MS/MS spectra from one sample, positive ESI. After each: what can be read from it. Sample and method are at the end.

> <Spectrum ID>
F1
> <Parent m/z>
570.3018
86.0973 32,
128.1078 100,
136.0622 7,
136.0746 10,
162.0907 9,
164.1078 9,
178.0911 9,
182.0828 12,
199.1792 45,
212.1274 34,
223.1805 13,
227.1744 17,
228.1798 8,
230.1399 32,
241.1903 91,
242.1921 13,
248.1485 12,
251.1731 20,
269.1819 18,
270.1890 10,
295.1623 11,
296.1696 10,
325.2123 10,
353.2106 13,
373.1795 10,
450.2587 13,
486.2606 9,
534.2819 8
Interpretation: Small ions: 164.1078 C10H14NO+, 128.1078 C7H14NO+, 86.0973 C5H12N+. Often a marker: 86.0973 (leucine or isoleucine immonium); isomers are possible. Formula: undetermined. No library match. Retention 3.4 min.

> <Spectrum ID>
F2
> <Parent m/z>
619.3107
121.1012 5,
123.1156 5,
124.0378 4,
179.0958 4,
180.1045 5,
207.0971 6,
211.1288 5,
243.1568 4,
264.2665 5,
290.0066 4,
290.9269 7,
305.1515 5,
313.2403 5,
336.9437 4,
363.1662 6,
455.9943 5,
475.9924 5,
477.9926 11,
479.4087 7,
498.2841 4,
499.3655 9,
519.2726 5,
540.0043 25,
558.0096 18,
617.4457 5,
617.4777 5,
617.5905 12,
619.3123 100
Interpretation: Small ions: 121.1012 C9H13+. Formula: undetermined. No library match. Retention 9.7 min.

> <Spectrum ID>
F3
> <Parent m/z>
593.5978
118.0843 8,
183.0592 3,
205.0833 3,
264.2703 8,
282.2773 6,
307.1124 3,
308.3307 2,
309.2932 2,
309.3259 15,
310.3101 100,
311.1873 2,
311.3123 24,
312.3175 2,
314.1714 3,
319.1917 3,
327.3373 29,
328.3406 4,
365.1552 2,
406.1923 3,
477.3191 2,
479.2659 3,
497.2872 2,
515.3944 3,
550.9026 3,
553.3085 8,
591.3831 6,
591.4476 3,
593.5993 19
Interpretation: Ranked ion formulas (unconfirmed): C38H77N2O2+ 0.48. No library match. Retention 10.2 min.

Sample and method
MS platform: impact
Preparation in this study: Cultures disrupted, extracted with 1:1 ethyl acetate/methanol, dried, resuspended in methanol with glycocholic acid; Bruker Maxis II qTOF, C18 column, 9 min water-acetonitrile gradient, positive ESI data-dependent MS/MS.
Time: 72 h
Setting: static 24-well plate, 37 C
Medium: Cordwell artificial sputum medium
Run type: medium control
Dataset: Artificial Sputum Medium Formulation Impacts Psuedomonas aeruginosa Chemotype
